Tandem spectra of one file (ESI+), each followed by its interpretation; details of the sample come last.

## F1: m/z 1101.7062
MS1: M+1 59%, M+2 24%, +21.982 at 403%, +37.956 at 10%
339.232 (4%),
372.155 (3%),
391.368 (3%),
485.348 (18%),
486.138 (4%),
504.148 (3%),
514.269 (3%),
536.337 (3%),
598.364 (4%),
607.180 (7%) = C28H27N6O10+,
619.372 (2%),
632.462 (5%),
647.360 (30%),
665.303 (100%),
834.513 (3%),
873.536 (3%),
891.623 (7%),
892.545 (6%),
970.479 (4%),
988.606 (3%),
1043.405 (17%),
1083.121 (3%),
1083.752 (23%)
Best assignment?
Tentatively Aureobasidin A, CCC(C)C1NC(=O)C2CCCN2C(=O)C(Cc2ccccc2)N(C)C(=O)C(Cc2ccccc2)NC(=O)C(C(C)C)N(C)C(=O)C(C(C)CC)OC(=O)C(C(C)(C)O)N(C)C(=O)C(CC(C)C)NC(=O)C(C(C)C)N(C)C1=O or a related isomer (C60H92N8O11, [M+H]+). A better scan would help confirm this. Confidence 0.53. Observed at 136 s. Collision energy 35.
Chance of each structure for C60H92N8O11 [M+H]+: Aureobasidin A, CCC(C)C1NC(=O)C2CCCN2C(=O)C(Cc2ccccc2)N(C)C(=O)C(Cc2ccccc2)NC(=O)C(C(C)C)N(C)C(=O)C(C(C)CC)OC(=O)C(C(C)(C)O)N(C)C(=O)C(CC(C)C)NC(=O)C(C(C)C)N(C)C1=O 0.53; CCC(C)C1OC(=O)C(C(C)(C)O)N(C)C(=O)C(CC(C)C)NC(=O)C(C(C)C)N(C)C(=O)C(CC(C)C)NC(=O)C2CCCN2C(=O)C(Cc2ccccc2)N(C)C(=O)C(Cc2ccccc2)NC(=O)C(C(C)C)N(C)C1=O 0.10; CCC(C)C1NC(=O)C2CCCN2C(=O)C(Cc2ccccc2)N(C)C(=O)C(Cc2ccccc2)NC(=O)C(C(C)C)N(C)C(=O)C(C(C)CC)OC(=O)C(C(O)CC)N(C)C(=O)C(CC(C)C)NC(=O)C(C(C)C)N(C)C1=O 0.04; CCC(C)C1N=C(O)C2CCCN2C(=O)C(C(O)c2ccccc2)N(C)C(=O)C(Cc2ccccc2)N=C(O)C(C(C)C)N(C)C(=O)C(C(C)CC)OC(=O)C(C(C)C)N(C)C(=O)C(CC(C)C)N=C(O)C(C(C)C)N(C)C1=O 0.03; other 0.30

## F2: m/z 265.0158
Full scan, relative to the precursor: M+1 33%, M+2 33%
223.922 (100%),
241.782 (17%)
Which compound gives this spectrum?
Reads as inorganic or metal-containing ion. A better scan would help confirm this. Confidence 0.78. Observed at 307 s. Collision energy 35.

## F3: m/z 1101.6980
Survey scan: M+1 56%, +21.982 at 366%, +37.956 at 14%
339.172 (5%),
372.381 (2%),
391.095 (4%),
485.384 (17%),
486.241 (6%),
504.422 (9%),
514.392 (2%),
536.291 (4%),
598.337 (3%),
607.397 (10%),
632.485 (2%),
637.323 (3%),
647.372 (29%),
665.384 (100%),
745.255 (3%),
834.335 (3%),
859.406 (2%),
874.212 (2%),
891.298 (6%),
892.264 (6%),
970.429 (5%),
988.272 (3%),
1043.411 (14%),
1073.672 (3%),
1083.685 (30%) = C60H91N8O10+ (H2O lost)
Identity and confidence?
Tentatively Aureobasidin A, CCC(C)C1NC(=O)C2CCCN2C(=O)C(Cc2ccccc2)N(C)C(=O)C(Cc2ccccc2)NC(=O)C(C(C)C)N(C)C(=O)C(C(C)CC)OC(=O)C(C(C)(C)O)N(C)C(=O)C(CC(C)C)NC(=O)C(C(C)C)N(C)C1=O or a related isomer (C60H92N8O11, [M+H]+). Likely class: Peptidomimetics. Confidence 0.57. Observed at 192 s. Collision energy 35.
Chance of each structure for C60H92N8O11 [M+H]+: Aureobasidin A, CCC(C)C1NC(=O)C2CCCN2C(=O)C(Cc2ccccc2)N(C)C(=O)C(Cc2ccccc2)NC(=O)C(C(C)C)N(C)C(=O)C(C(C)CC)OC(=O)C(C(C)(C)O)N(C)C(=O)C(CC(C)C)NC(=O)C(C(C)C)N(C)C1=O 0.57; CCC(C)C1OC(=O)C(C(C)(C)O)N(C)C(=O)C(CC(C)C)NC(=O)C(C(C)C)N(C)C(=O)C(CC(C)C)NC(=O)C2CCCN2C(=O)C(Cc2ccccc2)N(C)C(=O)C(Cc2ccccc2)NC(=O)C(C(C)C)N(C)C1=O 0.10; CCC(C)C1NC(=O)C2CCCN2C(=O)C(Cc2ccccc2)N(C)C(=O)C(Cc2ccccc2)NC(=O)C(C(C)C)N(C)C(=O)C(C(C)CC)OC(=O)C(C(O)CC)N(C)C(=O)C(CC(C)C)NC(=O)C(C(C)C)N(C)C1=O 0.06; CCC(C)C1N=C(O)C2CCCN2C(=O)C(C(O)c2ccccc2)N(C)C(=O)C(Cc2ccccc2)N=C(O)C(C(C)C)N(C)C(=O)C(C(C)CC)OC(=O)C(C(C)C)N(C)C(=O)C(CC(C)C)N=C(O)C(C(C)C)N(C)C1=O 0.05; CCC(C)C1NC(=O)C2CCCN2C(=O)C(Cc2ccccc2)N(C)C(=O)C(Cc2ccccc2)NC(=O)C(C(C)C)N(C)C(=O)C(C(C)CC)OC(=O)C(C(C)(C)O)N(C)C(=O)C(C(C)CC)NC(=O)C(C(C)C)N(C)C1=O 0.03; other 0.19

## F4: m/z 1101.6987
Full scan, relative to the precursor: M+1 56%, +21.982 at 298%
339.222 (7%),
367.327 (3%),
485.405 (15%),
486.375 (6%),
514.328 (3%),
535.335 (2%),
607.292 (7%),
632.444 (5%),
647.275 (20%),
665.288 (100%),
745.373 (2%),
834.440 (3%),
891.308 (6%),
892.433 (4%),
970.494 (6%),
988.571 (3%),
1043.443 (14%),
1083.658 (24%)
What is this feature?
Tentatively Aureobasidin A, CCC(C)C1NC(=O)C2CCCN2C(=O)C(Cc2ccccc2)N(C)C(=O)C(Cc2ccccc2)NC(=O)C(C(C)C)N(C)C(=O)C(C(C)CC)OC(=O)C(C(C)(C)O)N(C)C(=O)C(CC(C)C)NC(=O)C(C(C)C)N(C)C1=O or a related isomer (C60H92N8O11, [M+H]+). Confidence 0.57. Observed at 235 s. Collision energy 35.
Chance of each structure for C60H92N8O11 [M+H]+: Aureobasidin A, CCC(C)C1NC(=O)C2CCCN2C(=O)C(Cc2ccccc2)N(C)C(=O)C(Cc2ccccc2)NC(=O)C(C(C)C)N(C)C(=O)C(C(C)CC)OC(=O)C(C(C)(C)O)N(C)C(=O)C(CC(C)C)NC(=O)C(C(C)C)N(C)C1=O 0.57; other 0.43

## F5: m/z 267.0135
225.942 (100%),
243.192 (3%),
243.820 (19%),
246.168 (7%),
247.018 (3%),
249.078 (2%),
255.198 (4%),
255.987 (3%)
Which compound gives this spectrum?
Reads as inorganic or metal-containing ion. Confidence 0.65. Observed at 314 s. Collision energy 35.

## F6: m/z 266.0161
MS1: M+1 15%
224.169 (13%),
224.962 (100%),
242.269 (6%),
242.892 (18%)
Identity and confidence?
Reads as inorganic or metal-containing ion. Confidence 0.65. Observed at 311 s. Collision energy 35.

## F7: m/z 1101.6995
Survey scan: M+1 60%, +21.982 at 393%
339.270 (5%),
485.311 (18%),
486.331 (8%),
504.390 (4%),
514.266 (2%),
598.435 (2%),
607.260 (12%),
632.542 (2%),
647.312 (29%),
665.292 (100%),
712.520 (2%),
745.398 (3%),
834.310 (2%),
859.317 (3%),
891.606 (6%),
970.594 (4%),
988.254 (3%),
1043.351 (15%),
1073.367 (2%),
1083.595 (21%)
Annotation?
Tentatively Aureobasidin A, CCC(C)C1NC(=O)C2CCCN2C(=O)C(Cc2ccccc2)N(C)C(=O)C(Cc2ccccc2)NC(=O)C(C(C)C)N(C)C(=O)C(C(C)CC)OC(=O)C(C(C)(C)O)N(C)C(=O)C(CC(C)C)NC(=O)C(C(C)C)N(C)C1=O or a related isomer (C60H92N8O11, [M+H]+). Confidence 0.57. Observed at 172 s. Collision energy 35.
Chance of each structure for C60H92N8O11 [M+H]+: Aureobasidin A, CCC(C)C1NC(=O)C2CCCN2C(=O)C(Cc2ccccc2)N(C)C(=O)C(Cc2ccccc2)NC(=O)C(C(C)C)N(C)C(=O)C(C(C)CC)OC(=O)C(C(C)(C)O)N(C)C(=O)C(CC(C)C)NC(=O)C(C(C)C)N(C)C1=O 0.57; other 0.43

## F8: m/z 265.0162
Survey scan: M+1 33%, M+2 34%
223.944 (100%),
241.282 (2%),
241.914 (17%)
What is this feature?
Reads as inorganic or metal-containing ion. A better scan would help confirm this. Confidence 0.78. Observed at 305 s. Collision energy 35.

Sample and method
Study organism: Eucalyptus camaldulensis
Acquired on: LTQ-FT (Thermo Fisher Scientific)
Run details: isolate: KDRI2022_SE32_EC0001; tissue: leaf; organism: Eucalyptus camaldulensis
Project: Eucalyptus camaldulensis leaf metabolite analysis
Repository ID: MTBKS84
